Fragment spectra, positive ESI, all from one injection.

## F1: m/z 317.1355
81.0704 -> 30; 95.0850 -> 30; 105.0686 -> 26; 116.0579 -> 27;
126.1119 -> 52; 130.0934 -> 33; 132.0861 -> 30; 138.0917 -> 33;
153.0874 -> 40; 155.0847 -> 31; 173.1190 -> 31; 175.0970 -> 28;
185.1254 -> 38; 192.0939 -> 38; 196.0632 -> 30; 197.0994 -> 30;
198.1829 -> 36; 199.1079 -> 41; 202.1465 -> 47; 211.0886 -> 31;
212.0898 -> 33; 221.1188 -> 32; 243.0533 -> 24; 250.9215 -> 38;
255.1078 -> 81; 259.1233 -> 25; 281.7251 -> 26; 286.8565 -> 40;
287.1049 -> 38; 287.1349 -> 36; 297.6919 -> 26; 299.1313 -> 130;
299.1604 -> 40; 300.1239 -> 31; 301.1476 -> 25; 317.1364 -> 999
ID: Ion formula probably C16H22NaO5+. This scan alone may not settle the call. Eluted at 3.9 min.

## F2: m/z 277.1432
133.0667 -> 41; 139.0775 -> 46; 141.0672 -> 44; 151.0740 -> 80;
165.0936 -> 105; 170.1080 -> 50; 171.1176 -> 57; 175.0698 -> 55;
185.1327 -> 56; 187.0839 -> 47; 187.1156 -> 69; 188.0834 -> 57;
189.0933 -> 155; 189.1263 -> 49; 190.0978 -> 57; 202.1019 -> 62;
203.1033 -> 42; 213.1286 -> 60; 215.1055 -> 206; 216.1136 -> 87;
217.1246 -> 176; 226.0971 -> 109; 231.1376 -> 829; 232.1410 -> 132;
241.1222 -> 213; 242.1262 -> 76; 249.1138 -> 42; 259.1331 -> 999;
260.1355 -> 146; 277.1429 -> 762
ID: Ion C16H21O4+, likely [M+H]+ of C16H20O4; structure open. Confidence 0.82. Eluted at 3.9 min.
Structure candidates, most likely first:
CC1=C(C)C(=O)C(CCC2(C)CCC(=O)O2)=C(C)C1=O as [M+H]+ (0.21)
CC(=CCC1=C(C)C(=O)C(C)=C(C)C1=O)CCC(=O)O as [M+H]+ (0.16)
Tocopheronic acid, CC1=C(C)C(=O)C(CCC(C)(O)CCC(=O)O)=C(C)C1=O as [M+H-H2O]+ (0.07)
something else (0.56)
Peaks:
171.1176 C13H15+
185.1327 C14H17+ (C2H4O4 lost)
189.1263 C13H17O+ (C3H4O3 lost)
213.1286 C15H17O+ (CH2O2 + H2O lost)
215.1055 C14H15O2+ (C2H6O2 lost)
231.1376 C15H19O2+ (CH2O2 lost)
241.1222 C16H17O2+ (2 H2O lost)
249.1138 C14H17O4+ (C2H4 lost)
259.1331 C16H19O3+ (H2O lost)
277.1429 C16H21O4+ (precursor)

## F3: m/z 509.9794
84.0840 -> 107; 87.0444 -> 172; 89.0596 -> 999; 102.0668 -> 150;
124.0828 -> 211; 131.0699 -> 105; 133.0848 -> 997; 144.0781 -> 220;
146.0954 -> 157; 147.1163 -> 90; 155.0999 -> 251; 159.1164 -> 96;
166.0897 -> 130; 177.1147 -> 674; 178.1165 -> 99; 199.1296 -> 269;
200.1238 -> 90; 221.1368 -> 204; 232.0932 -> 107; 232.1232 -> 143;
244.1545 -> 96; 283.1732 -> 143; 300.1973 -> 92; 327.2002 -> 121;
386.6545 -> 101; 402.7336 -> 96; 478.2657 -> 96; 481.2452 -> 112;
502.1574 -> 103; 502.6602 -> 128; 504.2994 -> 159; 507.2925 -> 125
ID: Fragments with one fitting formula: 159.1164 C12H15+, 147.1163 C11H15+, 89.0596 C4H9O2+, 87.0444 C4H7O2+. No confident formula. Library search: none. Eluted at 3.8 min.

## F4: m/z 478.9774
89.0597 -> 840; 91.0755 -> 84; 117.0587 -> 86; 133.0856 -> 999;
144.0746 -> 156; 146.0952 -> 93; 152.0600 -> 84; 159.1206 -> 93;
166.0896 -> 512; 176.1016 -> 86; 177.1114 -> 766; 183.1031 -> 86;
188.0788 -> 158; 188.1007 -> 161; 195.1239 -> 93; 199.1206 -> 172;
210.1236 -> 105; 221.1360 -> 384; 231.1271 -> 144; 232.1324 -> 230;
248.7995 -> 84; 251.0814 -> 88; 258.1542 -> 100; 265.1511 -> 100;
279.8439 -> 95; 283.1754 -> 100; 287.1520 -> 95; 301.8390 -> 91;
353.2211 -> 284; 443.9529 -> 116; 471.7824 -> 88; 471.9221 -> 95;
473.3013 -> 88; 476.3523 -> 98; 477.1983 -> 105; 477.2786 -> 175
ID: Fragments with one fitting formula: 91.0755 C4H11O2+, 89.0597 C4H9O2+. No confident formula. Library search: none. Eluted at 3.7 min.

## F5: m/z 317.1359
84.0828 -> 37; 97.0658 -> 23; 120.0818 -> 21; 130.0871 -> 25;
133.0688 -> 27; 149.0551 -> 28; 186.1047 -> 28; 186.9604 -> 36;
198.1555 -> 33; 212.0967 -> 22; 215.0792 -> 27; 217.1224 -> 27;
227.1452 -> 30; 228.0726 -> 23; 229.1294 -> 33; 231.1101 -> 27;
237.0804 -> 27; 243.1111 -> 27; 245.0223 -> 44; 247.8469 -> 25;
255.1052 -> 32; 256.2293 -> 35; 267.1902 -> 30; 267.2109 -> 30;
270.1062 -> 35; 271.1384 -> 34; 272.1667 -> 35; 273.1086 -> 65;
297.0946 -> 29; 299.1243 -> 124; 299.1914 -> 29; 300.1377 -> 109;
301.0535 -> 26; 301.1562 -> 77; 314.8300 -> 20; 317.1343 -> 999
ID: Losses from the precursor: H2O to 299.1243. Fragments with one fitting formula: 130.0871 C6H12NO2+, 120.0818 C8H10N+, 97.0658 C6H9O+. No confident formula. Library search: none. Eluted at 3.9 min.

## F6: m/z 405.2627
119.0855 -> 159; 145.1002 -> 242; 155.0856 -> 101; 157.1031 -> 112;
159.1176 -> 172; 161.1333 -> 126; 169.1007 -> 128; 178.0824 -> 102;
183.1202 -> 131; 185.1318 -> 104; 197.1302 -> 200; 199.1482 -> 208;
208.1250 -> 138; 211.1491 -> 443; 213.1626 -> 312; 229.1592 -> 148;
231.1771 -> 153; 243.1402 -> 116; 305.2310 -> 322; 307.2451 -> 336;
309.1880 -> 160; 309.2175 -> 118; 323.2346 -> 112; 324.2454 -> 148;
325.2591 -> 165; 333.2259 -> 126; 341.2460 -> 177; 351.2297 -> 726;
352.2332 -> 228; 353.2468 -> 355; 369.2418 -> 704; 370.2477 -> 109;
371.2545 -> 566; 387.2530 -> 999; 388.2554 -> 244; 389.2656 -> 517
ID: Ion C24H37O5+, likely [M+H]+ of C24H36O5; structure open. Eluted at 3.9 min.

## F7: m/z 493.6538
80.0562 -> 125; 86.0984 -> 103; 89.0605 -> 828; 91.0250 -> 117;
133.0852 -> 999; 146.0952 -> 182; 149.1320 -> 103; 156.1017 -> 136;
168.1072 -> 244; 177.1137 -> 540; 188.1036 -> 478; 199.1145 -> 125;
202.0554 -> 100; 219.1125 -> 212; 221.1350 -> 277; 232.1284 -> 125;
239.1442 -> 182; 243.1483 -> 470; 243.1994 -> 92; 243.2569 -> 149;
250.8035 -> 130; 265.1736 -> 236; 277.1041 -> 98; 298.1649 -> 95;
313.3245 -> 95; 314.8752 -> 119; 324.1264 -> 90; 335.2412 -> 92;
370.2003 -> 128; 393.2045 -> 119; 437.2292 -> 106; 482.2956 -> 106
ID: Fragments with one fitting formula: 149.1320 C11H17+, 89.0605 C4H9O2+. No confident formula. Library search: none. Eluted at 3.7 min.

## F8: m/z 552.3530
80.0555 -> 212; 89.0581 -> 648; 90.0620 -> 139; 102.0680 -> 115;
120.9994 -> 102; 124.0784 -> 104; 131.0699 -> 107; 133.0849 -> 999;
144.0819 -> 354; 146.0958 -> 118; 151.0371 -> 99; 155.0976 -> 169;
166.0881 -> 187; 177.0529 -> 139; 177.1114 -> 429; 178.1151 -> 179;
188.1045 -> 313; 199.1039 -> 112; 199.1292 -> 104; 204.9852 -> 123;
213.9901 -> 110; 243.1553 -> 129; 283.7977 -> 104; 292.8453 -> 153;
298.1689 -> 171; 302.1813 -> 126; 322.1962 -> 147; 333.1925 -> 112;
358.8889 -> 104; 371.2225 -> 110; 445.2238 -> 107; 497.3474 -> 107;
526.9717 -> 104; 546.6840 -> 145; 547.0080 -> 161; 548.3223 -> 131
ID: Ion formula probably C30H50NO8+. This scan alone may not settle the call. Eluted at 3.8 min.

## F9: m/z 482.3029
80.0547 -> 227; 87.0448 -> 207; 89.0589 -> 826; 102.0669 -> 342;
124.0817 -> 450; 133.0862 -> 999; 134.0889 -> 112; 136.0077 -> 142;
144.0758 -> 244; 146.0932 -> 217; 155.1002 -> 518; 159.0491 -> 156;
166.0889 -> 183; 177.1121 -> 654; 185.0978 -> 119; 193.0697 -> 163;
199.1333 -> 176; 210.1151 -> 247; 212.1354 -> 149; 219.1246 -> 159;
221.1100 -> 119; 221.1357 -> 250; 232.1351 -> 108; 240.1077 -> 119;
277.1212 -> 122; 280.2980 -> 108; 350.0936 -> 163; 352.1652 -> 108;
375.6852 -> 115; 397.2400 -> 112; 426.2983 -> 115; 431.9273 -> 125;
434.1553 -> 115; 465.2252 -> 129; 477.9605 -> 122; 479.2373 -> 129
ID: Fragments with one fitting formula: 133.0862 C6H13O3+, 89.0589 C4H9O2+, 87.0448 C4H7O2+. No confident formula. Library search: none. Eluted at 3.7 min.

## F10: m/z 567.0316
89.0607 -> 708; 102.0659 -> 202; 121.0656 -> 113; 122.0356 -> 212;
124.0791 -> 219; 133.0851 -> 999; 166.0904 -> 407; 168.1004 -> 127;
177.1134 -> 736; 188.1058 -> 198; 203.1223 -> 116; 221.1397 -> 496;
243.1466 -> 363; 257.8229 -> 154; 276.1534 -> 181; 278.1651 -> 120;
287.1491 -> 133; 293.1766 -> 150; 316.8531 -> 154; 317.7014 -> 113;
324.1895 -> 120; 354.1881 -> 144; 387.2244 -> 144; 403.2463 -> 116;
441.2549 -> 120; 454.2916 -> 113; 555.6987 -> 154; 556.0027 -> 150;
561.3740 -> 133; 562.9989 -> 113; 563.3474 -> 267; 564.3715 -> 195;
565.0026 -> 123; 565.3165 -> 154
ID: Fragments with one fitting formula: 121.0656 C8H9O+, 102.0659 C3H8N3O+, 89.0607 C4H9O2+. No confident formula. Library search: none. Eluted at 3.8 min.

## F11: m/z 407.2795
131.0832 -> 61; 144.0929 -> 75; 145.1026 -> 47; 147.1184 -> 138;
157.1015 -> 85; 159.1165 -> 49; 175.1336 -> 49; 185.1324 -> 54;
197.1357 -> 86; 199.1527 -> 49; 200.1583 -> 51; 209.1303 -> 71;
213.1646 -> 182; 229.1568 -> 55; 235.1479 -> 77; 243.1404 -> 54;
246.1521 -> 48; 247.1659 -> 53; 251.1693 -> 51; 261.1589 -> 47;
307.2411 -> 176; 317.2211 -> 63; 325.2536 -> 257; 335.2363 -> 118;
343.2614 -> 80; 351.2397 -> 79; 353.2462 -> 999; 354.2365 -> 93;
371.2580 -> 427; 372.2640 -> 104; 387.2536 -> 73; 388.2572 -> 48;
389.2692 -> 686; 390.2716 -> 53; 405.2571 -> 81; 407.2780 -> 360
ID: Tentatively 3-alpha-7-beta-12-keto, CC(CCC(=O)O)C1CCC2C3C(O)CC4CC(O)CCC4(C)C3CC(=O)C12C (C24H38O5, [M+H]+). Confidence 0.54. Eluted at 3.9 min.
Structure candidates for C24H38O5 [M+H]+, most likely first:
3-alpha-7-beta-12-keto, CC(CCC(=O)O)C1CCC2C3C(O)CC4CC(O)CCC4(C)C3CC(=O)C12C (0.54)
3alpha,12beta-Dihydroxy-11-oxo-5beta-cholan-24-oic Acid, CC(CCC(=O)O)C1CCC2C3CCC4CC(O)CCC4(C)C3C(=O)C(O)C12C (0.05)
CC(CCC(=O)O)C1CC(=O)C2C3CCC4CC(O)CCC4(C)C3CC(O)C12C (0.04)
something else (0.37)
Peaks:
157.1015 C12H13+
159.1165 C12H15+
175.1336 C9H19O3+
185.1324 C14H17+
213.1646 C16H21+
307.2411 C23H31+
325.2536 C23H33O+ (CH6O4 lost)
335.2363 C24H31O+ (H8O4 lost)
343.2614 C23H35O2+ (CH2O2 + H2O lost)
353.2462 C24H33O2+ (3 H2O lost)
371.2580 C24H35O3+ (2 H2O lost)
389.2692 C24H37O4+ (H2O lost)
407.2780 C24H39O5+ (precursor)

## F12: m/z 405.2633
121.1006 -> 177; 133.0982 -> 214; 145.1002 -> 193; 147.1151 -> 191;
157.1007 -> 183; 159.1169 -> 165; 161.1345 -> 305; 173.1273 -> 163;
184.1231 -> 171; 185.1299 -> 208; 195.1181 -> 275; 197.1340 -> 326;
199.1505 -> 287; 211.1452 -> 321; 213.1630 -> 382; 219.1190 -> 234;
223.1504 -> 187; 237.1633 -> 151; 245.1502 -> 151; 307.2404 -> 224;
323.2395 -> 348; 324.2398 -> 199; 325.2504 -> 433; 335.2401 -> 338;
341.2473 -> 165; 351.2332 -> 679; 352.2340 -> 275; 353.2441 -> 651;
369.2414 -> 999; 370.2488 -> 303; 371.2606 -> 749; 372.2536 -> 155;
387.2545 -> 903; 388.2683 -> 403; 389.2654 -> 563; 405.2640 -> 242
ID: Ion C24H37O5+, likely [M+H]+ of C24H36O5; structure open. Eluted at 3.9 min.

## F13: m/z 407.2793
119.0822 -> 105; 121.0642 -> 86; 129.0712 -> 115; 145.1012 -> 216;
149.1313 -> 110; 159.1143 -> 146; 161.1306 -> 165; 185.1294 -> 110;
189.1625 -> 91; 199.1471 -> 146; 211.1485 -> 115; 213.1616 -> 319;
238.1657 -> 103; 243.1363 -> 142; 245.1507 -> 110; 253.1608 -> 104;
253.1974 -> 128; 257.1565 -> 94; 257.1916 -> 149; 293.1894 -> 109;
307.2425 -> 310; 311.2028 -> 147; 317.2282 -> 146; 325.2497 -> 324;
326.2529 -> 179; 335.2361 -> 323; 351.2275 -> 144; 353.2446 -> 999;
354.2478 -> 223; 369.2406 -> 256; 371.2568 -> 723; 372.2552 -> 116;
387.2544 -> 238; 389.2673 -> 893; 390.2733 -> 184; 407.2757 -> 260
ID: Tentatively 3-alpha-7-beta-12-keto, CC(CCC(=O)O)C1CCC2C3C(O)CC4CC(O)CCC4(C)C3CC(=O)C12C (C24H38O5, [M+H]+). Eluted at 3.9 min.

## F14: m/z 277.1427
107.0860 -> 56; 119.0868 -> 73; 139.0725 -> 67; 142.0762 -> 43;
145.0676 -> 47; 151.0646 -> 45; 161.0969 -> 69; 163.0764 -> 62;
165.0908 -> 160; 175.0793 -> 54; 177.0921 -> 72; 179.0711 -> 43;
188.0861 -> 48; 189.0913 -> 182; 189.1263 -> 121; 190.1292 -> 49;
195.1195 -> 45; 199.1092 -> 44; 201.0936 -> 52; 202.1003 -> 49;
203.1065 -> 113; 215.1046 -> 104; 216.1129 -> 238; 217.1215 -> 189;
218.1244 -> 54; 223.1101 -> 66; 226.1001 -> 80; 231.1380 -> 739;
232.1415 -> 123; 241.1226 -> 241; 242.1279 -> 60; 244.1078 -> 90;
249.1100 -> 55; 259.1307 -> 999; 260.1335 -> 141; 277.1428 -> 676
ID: Ion C16H21O4+, likely [M+H]+ of C16H20O4; structure open. Eluted at 3.9 min.

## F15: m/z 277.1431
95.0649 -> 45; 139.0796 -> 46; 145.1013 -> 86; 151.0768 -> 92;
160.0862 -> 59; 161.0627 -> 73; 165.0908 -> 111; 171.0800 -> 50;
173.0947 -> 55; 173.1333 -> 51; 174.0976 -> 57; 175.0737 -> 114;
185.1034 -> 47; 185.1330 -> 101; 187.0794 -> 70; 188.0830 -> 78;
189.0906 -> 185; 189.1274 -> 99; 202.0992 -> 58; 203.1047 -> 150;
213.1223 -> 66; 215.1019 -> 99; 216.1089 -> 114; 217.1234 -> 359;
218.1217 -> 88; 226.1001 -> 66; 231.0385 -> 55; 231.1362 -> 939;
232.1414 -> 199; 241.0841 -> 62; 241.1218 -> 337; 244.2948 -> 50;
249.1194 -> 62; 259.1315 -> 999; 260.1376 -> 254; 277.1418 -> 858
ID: Losses from the precursor: 2 H2O to 241.1218. Fragments with one fitting formula: 173.1333 C13H17+, 160.0862 C9H10N3+, 145.1013 C11H13+. No confident formula. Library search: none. Eluted at 3.9 min.

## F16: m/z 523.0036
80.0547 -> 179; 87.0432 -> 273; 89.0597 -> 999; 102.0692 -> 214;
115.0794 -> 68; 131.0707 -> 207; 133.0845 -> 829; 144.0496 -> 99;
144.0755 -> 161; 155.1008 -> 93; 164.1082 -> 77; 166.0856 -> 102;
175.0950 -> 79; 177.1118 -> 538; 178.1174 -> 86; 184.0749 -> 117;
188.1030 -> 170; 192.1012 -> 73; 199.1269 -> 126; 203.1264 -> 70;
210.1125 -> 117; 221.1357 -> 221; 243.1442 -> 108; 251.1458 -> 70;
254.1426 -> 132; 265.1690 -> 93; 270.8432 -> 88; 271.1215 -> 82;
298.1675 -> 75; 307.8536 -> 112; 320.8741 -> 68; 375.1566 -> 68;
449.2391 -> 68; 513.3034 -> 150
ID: Fragments with one fitting formula: 131.0707 C6H11O3+, 89.0597 C4H9O2+, 87.0432 C4H7O2+. No confident formula. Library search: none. Eluted at 3.8 min.

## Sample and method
Species: Homo sapiens
MS platform: maXis impact HD
Preparation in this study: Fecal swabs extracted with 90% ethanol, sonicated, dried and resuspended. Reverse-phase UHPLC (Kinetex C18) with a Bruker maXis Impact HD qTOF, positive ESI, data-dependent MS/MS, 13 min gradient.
Extract: 90% ethanol-water
Material: stool (fecal swab)
Method: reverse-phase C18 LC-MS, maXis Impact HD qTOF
Dataset: American Gut Phase 1 - Metabolomics
Tags: human, stool, fecal, metabolome
